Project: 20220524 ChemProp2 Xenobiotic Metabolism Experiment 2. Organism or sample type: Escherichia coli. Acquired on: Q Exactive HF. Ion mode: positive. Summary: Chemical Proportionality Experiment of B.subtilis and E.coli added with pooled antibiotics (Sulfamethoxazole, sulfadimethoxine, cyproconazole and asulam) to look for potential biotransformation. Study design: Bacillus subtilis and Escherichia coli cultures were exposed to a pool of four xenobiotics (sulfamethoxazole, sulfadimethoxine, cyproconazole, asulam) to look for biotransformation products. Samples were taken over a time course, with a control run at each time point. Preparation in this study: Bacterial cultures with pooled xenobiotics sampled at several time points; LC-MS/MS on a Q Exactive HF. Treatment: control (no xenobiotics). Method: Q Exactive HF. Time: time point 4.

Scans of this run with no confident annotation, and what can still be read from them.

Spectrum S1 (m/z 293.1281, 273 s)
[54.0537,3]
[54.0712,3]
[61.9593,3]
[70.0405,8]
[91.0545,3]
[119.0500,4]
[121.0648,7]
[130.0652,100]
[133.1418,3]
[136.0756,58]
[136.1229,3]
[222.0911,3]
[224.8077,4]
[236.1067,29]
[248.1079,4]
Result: Formula candidates: C18H17N2O2+ (score 0.89, explains 67%). If right, neutral C18H16N2O2, [M+H]+. If C18H17N2O2+: assigned ions: 248.1079 C17H14NO+, 236.1067 C16H14NO+, 136.0756 C8H10NO+, 130.0652 C9H8N+, 121.0648 C8H9O+, 119.0500 C8H7O+.

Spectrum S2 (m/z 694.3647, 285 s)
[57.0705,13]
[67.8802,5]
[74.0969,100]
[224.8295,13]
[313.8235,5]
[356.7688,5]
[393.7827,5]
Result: Formula candidates: C32H56NO15+ (score 0.12, explains 39%). By mass alone: 74.0969 C4H12N+.

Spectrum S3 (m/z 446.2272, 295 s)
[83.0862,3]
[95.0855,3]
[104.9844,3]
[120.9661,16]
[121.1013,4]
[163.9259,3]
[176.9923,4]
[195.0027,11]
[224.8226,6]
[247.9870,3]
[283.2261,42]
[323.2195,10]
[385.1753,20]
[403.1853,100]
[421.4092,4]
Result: Tentatively the lipid LPE 14:1 (C19H38NO7P, [M+Na]+). Estimated probability 0.54.
Peak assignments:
  403.1853: C17H33NaO7P+ (C2H5N lost)
  385.1753: C17H31NaO6P+ (C2H7NO lost)
  323.2195: C17H32NaO4+
  283.2261: C17H31O3+
  195.0027: C3H9NaO6P+
  121.1013: C9H13+

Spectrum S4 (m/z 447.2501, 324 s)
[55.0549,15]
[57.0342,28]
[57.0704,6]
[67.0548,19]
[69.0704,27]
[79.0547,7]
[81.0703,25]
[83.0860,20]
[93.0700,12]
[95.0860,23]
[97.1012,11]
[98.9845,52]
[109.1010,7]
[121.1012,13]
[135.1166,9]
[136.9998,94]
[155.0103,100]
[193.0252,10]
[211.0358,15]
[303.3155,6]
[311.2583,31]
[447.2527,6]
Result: Formula candidates: C22H40O7P+ (score 0.37, explains 75%). By mass alone: 135.1166 C10H15+, 121.1012 C9H13+, 109.1010 C8H13+, 97.1012 C7H13+, 95.0860 C7H11+, 93.0700 C7H9+, 83.0860 C6H11+, 81.0703 C6H9+, 79.0547 C6H7+, 67.0548 C5H7+, 57.0704 C4H9+.

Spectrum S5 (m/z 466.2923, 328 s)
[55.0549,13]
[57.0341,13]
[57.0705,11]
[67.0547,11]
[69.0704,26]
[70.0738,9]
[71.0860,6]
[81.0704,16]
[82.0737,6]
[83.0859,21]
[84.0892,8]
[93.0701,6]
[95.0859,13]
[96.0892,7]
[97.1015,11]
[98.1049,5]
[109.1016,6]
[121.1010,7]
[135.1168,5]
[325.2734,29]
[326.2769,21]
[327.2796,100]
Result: The ion is C22H45NO7P+. Estimated probability 0.98.
Peak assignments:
  325.2734: C20H37O3+
  135.1168: C10H15+
  121.1010: C9H13+
  109.1016: C8H13+
  97.1015: C7H13+
  95.0859: C7H11+
  93.0701: C7H9+
  83.0859: C6H11+
  81.0704: C6H9+
  71.0860: C5H11+
  69.0704: C5H9+
  67.0547: C5H7+
  57.0705: C4H9+
  57.0341: C3H5O+
  55.0549: C4H7+

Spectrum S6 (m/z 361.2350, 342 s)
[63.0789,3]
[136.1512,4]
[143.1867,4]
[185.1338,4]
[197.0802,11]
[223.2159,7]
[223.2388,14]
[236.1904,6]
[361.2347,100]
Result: Best ion formula, uncertain: C20H34NaO4+. This scan alone may not settle the call.

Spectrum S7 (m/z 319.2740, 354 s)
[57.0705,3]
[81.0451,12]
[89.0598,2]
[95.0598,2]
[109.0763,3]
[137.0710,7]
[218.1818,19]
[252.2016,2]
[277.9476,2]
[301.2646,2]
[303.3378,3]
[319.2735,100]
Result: Best ion formula, uncertain: C20H35N2O+. Estimated probability 0.85.
Peak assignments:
  319.2735: precursor
  301.2646: C20H33N2+ (H2O lost)
  137.0710: C7H9N2O+
  109.0763: C6H9N2+
  95.0598: C5H7N2+
  81.0451: C4H5N2+
  57.0705: C4H9+
Structure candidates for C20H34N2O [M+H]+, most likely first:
  1-pyrimidin-4-ylhexadecan-1-one, CCCCCCCCCCCCCCCC(=O)c1ccncn1: 15%
  N-pyridin-4-ylpentadecanamide, CCCCCCCCCCCCCCC(=O)Nc1ccncc1: 6%
  N-(3-aminophenyl)tetradecanamide, CCCCCCCCCCCCCC(=O)Nc1cccc(N)c1: 4%
  something else: 75%

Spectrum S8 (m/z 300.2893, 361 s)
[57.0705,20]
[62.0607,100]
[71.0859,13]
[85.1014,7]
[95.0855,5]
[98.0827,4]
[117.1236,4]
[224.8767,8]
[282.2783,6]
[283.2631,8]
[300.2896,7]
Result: Likely Palmitoylethanolamide, CCCCCCCCCCCCCCCC(=O)NCCO or a close isomer (C18H37NO2, [M+H]+). Estimated probability 0.87.
Peak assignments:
  300.2896: precursor
  283.2631: C18H35O2+ (NH3 lost)
  95.0855: C7H11+
  85.1014: C6H13+
  71.0859: C5H11+
  62.0607: C2H8NO+
  57.0705: C4H9+
Structure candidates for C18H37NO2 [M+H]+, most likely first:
  Palmitoylethanolamide, CCCCCCCCCCCCCCCC(=O)NCCO: 87%
  something else: 13%

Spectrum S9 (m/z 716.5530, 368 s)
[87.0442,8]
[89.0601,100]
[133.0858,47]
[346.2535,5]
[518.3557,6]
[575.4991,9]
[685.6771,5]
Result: Tentatively CCCCCCCCCCCCCCOCCOCCOCCOCCOCCOCCOCCOCCOCCOCCOCCO or a related isomer (C36H74O12, [M+NH4]+). Estimated probability 0.60.
Peak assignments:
  346.2535: C25H32N+
  133.0858: C6H13O3+
  89.0601: C4H9O2+
  87.0442: C4H7O2+
Structure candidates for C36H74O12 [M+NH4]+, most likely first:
  CCCCCCCCCCCCCCOCCOCCOCCOCCOCCOCCOCCOCCOCCOCCOCCO: 60%
  something else: 40%

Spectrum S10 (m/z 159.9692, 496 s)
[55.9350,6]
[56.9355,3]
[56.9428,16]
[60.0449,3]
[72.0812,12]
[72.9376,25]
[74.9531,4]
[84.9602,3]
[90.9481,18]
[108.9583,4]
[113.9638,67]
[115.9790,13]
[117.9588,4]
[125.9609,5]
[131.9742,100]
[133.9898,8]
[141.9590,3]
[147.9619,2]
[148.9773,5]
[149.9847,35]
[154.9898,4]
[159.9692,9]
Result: Likely inorganic or metal-containing ion. Estimated probability 0.80.
